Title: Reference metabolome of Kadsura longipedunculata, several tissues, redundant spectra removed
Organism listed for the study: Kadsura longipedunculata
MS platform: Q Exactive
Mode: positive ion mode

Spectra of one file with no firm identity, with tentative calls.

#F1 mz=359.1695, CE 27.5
69.0342 (37) 85.0290 (138) [C4H5O2+] 91.0546 (49) [C7H7+] 93.0703 (64) [C7H9+] 95.0494 (29) 97.0290 (36) 105.0701 (50) [C8H9+] 107.0858 (207) [C8H11+] 119.0856 (30) 121.0649 (30) 127.0390 (33) 132.0444 (49) 133.1012 (225) [C10H13+] 135.1168 (215) [C10H15+] 161.0960 (108) [C11H13O+] 179.1065 (370) [C11H15O2+] 197.1171 (1000) [C11H17O3+] 345.1301 (171)
Annotation: Tentatively CC1(C)CC(OC2OC(CO)C(O)C(O)C2O)CC2(C)OC(=O)C=C12 or a related isomer (C17H26O8, [M+H]+). (p = 0.60).
Possible structures for C17H26O8 [M+H]+ (probability): CC1(C)CC(OC2OC(CO)C(O)C(O)C2O)CC2(C)OC(=O)C=C12, p=60% | none of these, p=40%

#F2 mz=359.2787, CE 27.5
55.0550 (412) [C4H7+] 67.0550 (260) [C5H7+] 69.0706 (437) [C5H9+] 81.0705 (1000) [C6H9+] 93.0703 (409) [C7H9+] 95.0859 (636) [C7H11+] 97.1015 (428) [C7H13+] 105.0702 (190) [C8H9+] 107.0857 (342) [C8H11+] 109.1012 (341) [C8H13+] 111.0805 (193) [C7H11O+] 121.1014 (256) [C9H13+] 123.1168 (458) [C9H15+] 137.0597 (187) [C8H9O2+] 139.1116 (169) [C9H15O+] 149.1323 (387) [C11H17+] 305.2474 (306) [C20H33O2+ loss of 3 H2O] 323.2575 (194) [C20H35O3+ loss of 2 H2O]
Annotation: Ion C20H39O5+, likely [M+H]+ of C20H38O5; structure open. (p = 0.72)

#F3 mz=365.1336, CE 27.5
148.0756 (60) [C9H10NO+] 175.0864 (89) [C10H11N2O+] 176.0706 (111) [C10H10NO2+] 199.0867 (82) [C12H11N2O+] 203.0814 (210) [C11H11N2O2+] 217.0971 (209) [C12H13N2O2+] 227.0815 (156) [C13H11N2O2+] 241.0972 (107) [C14H13N2O2+] 242.0807 (64) [C14H12NO3+] 245.0920 (549) [C13H13N2O3+] 259.1073 (125) [C14H15N2O3+] 263.1025 (340) [C13H15N2O4+] 287.1022 (211) [C15H15N2O4+ loss of C2H6O3] 291.0972 (88) [C14H15N2O5+ loss of C3H6O2] 305.1127 (919) [C15H17N2O5+ loss of C2H4O2] 323.1233 (366) [C15H19N2O6+ loss of C2H2O] 333.1077 (182) [C16H17N2O6+ loss of CH4O] 365.1338 (1000) [C17H21N2O7+ precursor]
Annotation: Ion C17H21N2O7+, likely [M+H]+ of C17H20N2O7; structure open. (p = 0.87)

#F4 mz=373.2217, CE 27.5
55.0549 (135) [C4H7+] 67.0548 (189) [C5H7+] 69.0706 (140) [C5H9+] 81.0704 (313) [C6H9+] 93.0702 (148) [C7H9+] 95.0858 (370) [C7H11+] 105.0701 (166) [C8H9+] 107.0856 (321) [C8H11+] 109.1013 (901) [C8H13+] 119.0856 (412) [C9H11+] 121.1013 (163) [C9H13+] 123.0804 (162) [C8H11O+] 133.1012 (214) [C10H13+] 135.1167 (1000) [C10H15+] 137.0594 (126) [C8H9O2+] 175.1479 (366) [C13H19+] 193.1585 (517) [C13H21O+] 211.1691 (370) [C13H23O2+]
Annotation: Ion C19H33O7+, likely [M+H]+ of C19H32O7; structure open. (p = 0.95).
Possible structures for C19H32O7 [M+H]+ (probability): CC1=CC(=O)CC(C)(C)C1CCC(C)OC1OC(CO)C(O)C(O)C1O, p=12% | none of these, p=88%

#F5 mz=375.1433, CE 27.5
73.0291 (516) [C3H5O2+] 81.0705 (149) [C6H9+] 95.0858 (178) [C7H11+] 137.0595 (1000) [C8H9O2+] 161.0596 (396) [C10H9O2+] 163.0753 (187) [C10H11O2+] 167.0703 (242) [C9H11O3+] 253.0856 (532) [C16H13O3+] 270.0882 (230) [C16H14O4+•] 273.1118 (227) [C16H17O4+] 285.1117 (310) [C17H17O4+ loss of C3H6O3] 299.0909 (137) [C17H15O5+ loss of C3H8O2] 311.0912 (277) [C18H15O5+ loss of C2H8O2] 315.0844 (139) 325.1068 (165) [C19H17O5+ loss of CH6O2] 345.1334 (153) [C19H21O6+ loss of CH2O] 357.1326 (389) [C20H21O6+ loss of H2O] 375.1440 (204) [C20H23O7+ precursor]
Annotation: Tentatively COc1cc(C2Oc3c(OC)cc(C(=O)CCO)cc3C2CO)ccc1O or a related isomer (C20H22O7, [M+H]+). (p = 0.50).
Possible structures for C20H22O7 [M+H]+ (probability): COc1cc(C2Oc3c(OC)cc(C(=O)CCO)cc3C2CO)ccc1O, p=36% | none of these, p=64%

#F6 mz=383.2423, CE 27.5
67.0550 (339) [C5H7+] 71.0498 (369) [C4H7O+] 81.0705 (803) [C6H9+] 85.0290 (369) [C4H5O2+] 91.0547 (377) [C7H7+] 93.0703 (597) [C7H9+] 95.0859 (625) [C7H11+] 105.0701 (743) [C8H9+] 107.0857 (473) [C8H11+] 109.1012 (425) [C8H13+] 119.0857 (1000) [C9H11+] 121.1013 (425) [C9H13+] 131.0857 (322) [C10H11+] 133.1011 (350) [C10H13+] 145.1010 (368) [C11H13+] 147.1164 (377) [C11H15+] 157.1011 (453) [C12H13+] 159.1169 (484) [C12H15+]
Annotation: Ion C21H35O6+, likely [M+H]+ of C21H34O6; structure open. (p = 0.76)

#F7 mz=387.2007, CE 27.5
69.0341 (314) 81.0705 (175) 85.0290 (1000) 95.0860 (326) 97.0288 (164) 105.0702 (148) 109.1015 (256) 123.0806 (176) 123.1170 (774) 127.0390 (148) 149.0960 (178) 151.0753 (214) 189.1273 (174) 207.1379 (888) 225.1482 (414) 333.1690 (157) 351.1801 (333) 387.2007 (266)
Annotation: Losses from the precursor: 2 H2O to 351.1801, 3 H2O to 333.1690, C6H10O5 to 225.1482, C6H12O6 to 207.1379. Small ions: 149.0960 C10H13O+, 127.0390 C6H7O3+, 123.1170 C9H15+, 123.0806 C8H11O+, 109.1015 C8H13+, 105.0702 C8H9+, 97.0288 C5H5O2+, 95.0860 C7H11+, 85.0290 C4H5O2+, 81.0705 C6H9+.

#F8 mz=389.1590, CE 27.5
55.0187 (129) [C3H3O+] 91.0547 (286) [C7H7+ benzyl/tropylium] 119.0492 (340) [C8H7O+] 137.0598 (225) [C8H9O2+] 147.0441 (1000) [C9H7O2+] 167.0703 (138) [C9H11O3+] 175.0752 (254) [C11H11O2+] 177.0546 (152) [C10H9O3+] 181.0495 (328) [C9H9O4+] 209.0806 (216) [C11H13O4+] 219.1012 (357) [C13H15O3+] 321.1002 (190) 327.1214 (192) 339.1127 (224) 359.1480 (149) [C20H23O6+ loss of CH2O] 363.1090 (143) 371.1482 (116) [C21H23O6+ loss of H2O] 389.1590 (184) [C21H25O7+ precursor]
Annotation: Likely Medioresil, COc1cc(C2OCC3C(c4cc(OC)c(O)c(OC)c4)OCC23)ccc1O (C21H24O7, [M+H]+). (p = 0.87).
Possible structures for C21H24O7 [M+H]+ (probability): Medioresil, COc1cc(C2OCC3C(c4cc(OC)c(O)c(OC)c4)OCC23)ccc1O, p=87% | none of these, p=13%

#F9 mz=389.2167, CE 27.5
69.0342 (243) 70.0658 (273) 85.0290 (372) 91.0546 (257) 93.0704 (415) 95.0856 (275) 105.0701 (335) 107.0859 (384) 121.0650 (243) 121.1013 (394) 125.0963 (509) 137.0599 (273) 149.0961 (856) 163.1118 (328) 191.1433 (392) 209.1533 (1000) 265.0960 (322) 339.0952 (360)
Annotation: Losses from the precursor: C6H12O6 to 209.1533. Small ions: 163.1118 C11H15O+, 149.0961 C10H13O+, 137.0599 C8H9O2+, 125.0963 C8H13O+, 121.1013 C9H13+, 121.0650 C8H9O+, 107.0859 C8H11+, 105.0701 C8H9+, 95.0856 C7H11+, 93.0704 C7H9+, 91.0546 C7H7+. Possible markers: 91.0546 (benzyl or tropylium).

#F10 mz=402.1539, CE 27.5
70.0658 (1000) [C4H8N+] 107.0491 (24) 121.0650 (24) 135.0440 (43) [C8H7O2+] 139.0389 (119) [C7H7O3+] 149.0595 (55) [C9H9O2+] 163.0389 (94) [C9H7O3+] 177.0545 (582) [C10H9O3+] 181.0491 (32) 234.1122 (33) 345.0963 (125) [C18H17O7+ loss of C3H7N] 402.1540 (424) [C21H24NO7+ precursor]
Annotation: Tentative composition C21H24NO7+. (p = 0.65).
Possible structures for C21H23NO7 [M+H]+ (probability): Oc1cc(C2Oc3c(c(O)cc(O)c3C3CCN3C3CC3)CC2O)cc(O)c1O (in silico), p=11% | none of these, p=89%

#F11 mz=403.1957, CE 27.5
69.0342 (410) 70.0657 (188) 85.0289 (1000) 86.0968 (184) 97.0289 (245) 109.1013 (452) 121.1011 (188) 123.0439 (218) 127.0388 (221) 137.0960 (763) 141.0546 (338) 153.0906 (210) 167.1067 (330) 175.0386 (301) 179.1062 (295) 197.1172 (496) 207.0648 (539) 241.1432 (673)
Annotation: Losses from the precursor: C6H10O5 to 241.1432. Small ions: 141.0546 C7H9O3+, 137.0960 C9H13O+, 127.0388 C6H7O3+, 123.0439 C7H7O2+, 121.1011 C9H13+, 109.1013 C8H13+, 97.0289 C5H5O2+, 86.0968 C5H12N+, 85.0289 C4H5O2+, 70.0657 C4H8N+. Possible markers: 86.0968 (leucine or isoleucine immonium), 70.0657 (proline immonium).

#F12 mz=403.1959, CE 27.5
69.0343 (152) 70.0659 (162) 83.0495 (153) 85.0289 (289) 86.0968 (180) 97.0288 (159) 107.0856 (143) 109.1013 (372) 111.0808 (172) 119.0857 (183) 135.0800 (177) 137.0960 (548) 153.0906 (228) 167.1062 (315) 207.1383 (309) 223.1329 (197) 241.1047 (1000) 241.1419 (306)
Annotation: Losses from the precursor: C6H12O6 to 223.1329. Small ions: 137.0960 C9H13O+, 135.0800 C9H11O+, 119.0857 C9H11+, 111.0808 C7H11O+, 109.1013 C8H13+, 107.0856 C8H11+, 97.0288 C5H5O2+, 86.0968 C5H12N+, 85.0289 C4H5O2+, 83.0495 C5H7O+. Possible markers: 86.0968 (leucine or isoleucine immonium).

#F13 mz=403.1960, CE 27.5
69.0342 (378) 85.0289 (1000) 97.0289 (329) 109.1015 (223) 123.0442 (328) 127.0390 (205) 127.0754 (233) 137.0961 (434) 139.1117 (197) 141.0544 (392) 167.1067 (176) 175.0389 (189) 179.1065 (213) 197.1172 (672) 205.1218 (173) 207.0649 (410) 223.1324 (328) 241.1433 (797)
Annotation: Losses from the precursor: C6H10O5 to 241.1433, C6H12O6 to 223.1324. Small ions: 141.0544 C7H9O3+, 139.1117 C9H15O+, 137.0961 C9H13O+, 127.0754 C7H11O2+, 127.0390 C6H7O3+, 123.0442 C7H7O2+, 109.1015 C8H13+, 97.0289 C5H5O2+, 85.0289 C4H5O2+.

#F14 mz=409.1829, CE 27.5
93.0703 (5) [C7H9+] 95.0857 (5) [C7H11+] 107.0858 (6) [C8H11+] 137.0596 (6) [C8H9O2+] 147.1165 (5) [C11H15+] 211.1692 (6) [C13H23O2+] 212.1729 (11) 247.0941 (92) [C12H16NaO4+] 247.1308 (33) [C13H20NaO3+] 257.0446 (6) 265.0920 (7) [C10H17O8+] 409.1830 (1000) [C19H30NaO8+ precursor]
Annotation: Ion C19H30NaO8+, likely [M+Na]+ of C19H30O8; structure open. (p = 0.84)

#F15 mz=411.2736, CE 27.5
55.0550 (129) [C4H7+] 57.0707 (1000) [C4H9+] 67.0550 (336) [C5H7+] 79.0548 (206) [C6H7+] 81.0341 (363) [C5H5O+] 81.0706 (255) [C6H9+] 83.0861 (167) [C6H11+] 85.0290 (207) [C4H5O2+] 91.0546 (156) [C7H7+] 93.0705 (159) [C7H9+] 95.0495 (164) [C6H7O+] 105.0702 (106) [C8H9+] 109.1015 (123) [C8H13+] 119.0857 (126) [C9H11+] 127.1117 (339) [C8H15O+] 193.1222 (476) [C12H17O2+] 211.1327 (398) [C12H19O3+] 411.2736 (595) [C23H39O6+ precursor]
Annotation: Tentative composition C23H39O6+.

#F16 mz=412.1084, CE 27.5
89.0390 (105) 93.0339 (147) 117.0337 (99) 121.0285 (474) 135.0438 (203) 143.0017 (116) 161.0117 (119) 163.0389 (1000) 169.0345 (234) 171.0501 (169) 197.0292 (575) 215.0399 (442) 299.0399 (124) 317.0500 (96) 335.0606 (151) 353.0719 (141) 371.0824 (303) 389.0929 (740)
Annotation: Small ions: 93.0339 C6H5O+, 89.0390 C7H5+.

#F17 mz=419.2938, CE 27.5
93.0703 (170) [C7H9+] 95.0860 (344) [C7H11+] 107.0858 (149) [C8H11+] 121.1013 (120) [C9H13+] 142.0776 (198) [C11H10+•] 143.0856 (123) [C11H11+] 157.1011 (596) [C12H13+] 159.1167 (127) [C12H15+] 171.0804 (209) [C12H11O+] 171.1167 (121) [C13H15+] 183.1167 (283) [C14H15+] 185.1324 (389) [C14H17+] 187.1481 (146) [C14H19+] 195.1168 (125) [C15H15+] 197.1323 (691) [C15H17+] 209.1322 (251) [C16H17+] 223.1478 (219) [C17H19+] 419.2939 (1000) [C29H39O2+ precursor]
Annotation: Tentative composition C29H39O2+. (p = 0.74)

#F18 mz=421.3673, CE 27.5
55.0551 (316) [C4H7+] 57.0707 (330) [C4H9+] 67.0550 (207) [C5H7+] 69.0706 (408) [C5H9+] 81.0706 (298) [C6H9+] 83.0498 (597) [C5H7O+] 83.0860 (269) [C6H11+] 93.0703 (237) [C7H9+] 95.0860 (347) [C7H11+] 105.0701 (195) [C8H9+] 107.0858 (229) [C8H11+] 109.1015 (205) [C8H13+] 137.0596 (240) [C8H9O2+] 161.0961 (240) [C11H13O+] 375.3615 (497) [C26H47O+ loss of CH2O2] 385.3466 (223) [C27H45O+ loss of 2 H2O] 403.3567 (799) [C27H47O2+ loss of H2O] 421.3680 (1000) [C27H49O3+ precursor]
Annotation: Ion C27H49O3+, likely [M+H]+ of C27H48O3; structure open. (p = 0.71)

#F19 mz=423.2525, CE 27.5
67.0550 (100) [C5H7+] 81.0705 (57) [C6H9+] 83.0498 (93) [C5H7O+] 91.0547 (48) [C7H7+] 93.0704 (112) [C7H9+] 95.0860 (280) [C7H11+] 107.0860 (59) [C8H11+] 111.0444 (62) [C6H7O2+] 119.0860 (60) [C9H11+] 121.1014 (53) [C9H13+] 131.0856 (55) [C10H11+] 133.1011 (80) [C10H13+] 143.0855 (91) [C11H11+] 145.1012 (64) [C11H13+] 159.1169 (59) [C12H15+] 191.1068 (54) [C12H15O2+] 203.1065 (68) [C13H15O2+] 423.2524 (1000) [C27H35O4+ precursor]
Annotation: Ion C27H35O4+, likely [M+H]+ of C27H34O4; structure open. (p = 0.80)

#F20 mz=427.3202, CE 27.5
55.0550 (60) [C4H7+] 67.0549 (116) [C5H7+] 69.0706 (122) [C5H9+] 79.0548 (44) [C6H7+] 81.0705 (273) [C6H9+] 83.0861 (47) [C6H11+] 93.0703 (117) [C7H9+] 95.0860 (229) [C7H11+] 107.0858 (50) [C8H11+] 109.1014 (144) [C8H13+] 123.1170 (62) [C9H15+] 137.1324 (50) [C10H17+] 139.0753 (52) [C8H11O2+] 149.0596 (64) [C9H9O2+] 151.0752 (93) [C9H11O2+] 165.0547 (47) [C9H9O3+] 167.0702 (1000) [C9H11O3+] 427.3207 (99) [C28H43O3+ precursor]
Annotation: Tentatively CC(C)=CCCC(C)=CCCC(C)=CCCC1(C)CCc2c(C)c(C)c(O)c(O)c2O1 or a related isomer (C28H42O3, [M+H]+). (p = 0.51)

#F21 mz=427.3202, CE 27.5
55.0550 (41) [C4H7+] 67.0549 (91) [C5H7+] 69.0706 (107) [C5H9+] 81.0705 (213) [C6H9+] 83.0861 (41) [C6H11+] 91.0546 (35) 93.0704 (113) [C7H9+] 95.0859 (159) [C7H11+] 109.1014 (103) [C8H13+] 123.1170 (49) [C9H15+] 137.1322 (43) [C10H17+] 139.0753 (54) [C8H11O2+] 149.0595 (62) [C9H9O2+] 151.0751 (48) [C9H11O2+] 165.0545 (50) [C9H9O3+] 167.0701 (1000) [C9H11O3+] 207.1014 (40) [C12H15O3+] 427.3172 (47) [C28H43O3+ precursor]
Annotation: Tentatively CC(C)=CCCC(C)=CCCC(C)=CCCC1(C)CCc2c(C)c(C)c(O)c(O)c2O1 or a related isomer (C28H42O3, [M+H]+). (p = 0.51)

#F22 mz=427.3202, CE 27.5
55.0549 (40) [C4H7+] 67.0550 (63) [C5H7+] 69.0705 (99) [C5H9+] 81.0705 (198) [C6H9+] 83.0859 (40) [C6H11+] 93.0704 (97) [C7H9+] 95.0858 (129) [C7H11+] 107.0859 (29) 109.1014 (95) [C8H13+] 123.1170 (52) [C9H15+] 137.1324 (38) 139.0750 (52) [C8H11O2+] 149.0596 (50) [C9H9O2+] 151.0750 (35) 165.0545 (61) [C9H9O3+] 167.0702 (1000) [C9H11O3+] 207.1014 (33) 427.3207 (53) [C28H43O3+ precursor]
Annotation: Tentatively CC(C)=CCCC(C)=CCCC(C)=CCCC1(C)CCc2c(C)c(C)c(O)c(O)c2O1 or a related isomer (C28H42O3, [M+H]+). (p = 0.51)

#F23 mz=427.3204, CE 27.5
55.0550 (55) [C4H7+] 67.0550 (96) [C5H7+] 69.0706 (126) [C5H9+] 79.0549 (40) [C6H7+] 81.0705 (293) [C6H9+] 83.0861 (47) [C6H11+] 93.0704 (120) [C7H9+] 95.0860 (283) [C7H11+] 109.1014 (154) [C8H13+] 123.1169 (87) [C9H15+] 137.1323 (94) [C10H17+] 139.0751 (53) [C8H11O2+] 149.0597 (55) [C9H9O2+] 151.0753 (72) [C9H11O2+] 165.0546 (44) [C9H9O3+] 167.0702 (1000) [C9H11O3+] 207.1015 (49) [C12H15O3+] 427.3203 (63) [C28H43O3+ precursor]
Annotation: Tentatively CC(C)=CCCC(C)=CCCC(C)=CCCC1(C)CCc2c(C)c(C)c(O)c(O)c2O1 or a related isomer (C28H42O3, [M+H]+). (p = 0.51)

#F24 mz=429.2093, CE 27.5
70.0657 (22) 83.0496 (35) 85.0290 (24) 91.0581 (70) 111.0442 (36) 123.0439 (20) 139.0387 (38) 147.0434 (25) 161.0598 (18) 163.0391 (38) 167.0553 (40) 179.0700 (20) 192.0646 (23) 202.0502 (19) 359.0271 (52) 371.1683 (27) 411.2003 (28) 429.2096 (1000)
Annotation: Losses from the precursor: H2O to 411.2003. Small ions: 139.0387 C7H7O3+, 123.0439 C7H7O2+, 111.0442 C6H7O2+, 83.0496 C5H7O+, 70.0657 C4H8N+. Possible markers: 70.0657 (proline immonium).

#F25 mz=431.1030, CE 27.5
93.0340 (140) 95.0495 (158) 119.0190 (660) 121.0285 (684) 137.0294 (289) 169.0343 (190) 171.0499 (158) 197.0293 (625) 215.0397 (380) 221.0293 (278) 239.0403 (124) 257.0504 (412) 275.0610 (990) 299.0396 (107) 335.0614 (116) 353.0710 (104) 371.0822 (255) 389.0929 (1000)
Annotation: Losses from the precursor: C2H2O to 389.0929, C2H4O2 to 371.0822. Ranked ion formulas (unconfirmed): C14H23O15+ (score 0.89, explains 85%). Assuming C14H23O15+: main product ions: 389.0929 C12H21O14+, 371.0822 C12H19O13+, 353.0710 C12H17O12+, 335.0614 C12H15O11+, 299.0396 C12H11O9+, 275.0610 C7H15O11+, 257.0504 C7H13O10+, 239.0403 C7H11O9+, 221.0293 C7H9O8+, 215.0397 C5H11O9+, 197.0293 C5H9O8+, 171.0499 C4H11O7+, 169.0343 C4H9O7+, 121.0285 C7H5O2+, 95.0495 C6H7O+, 93.0340 C6H5O+.
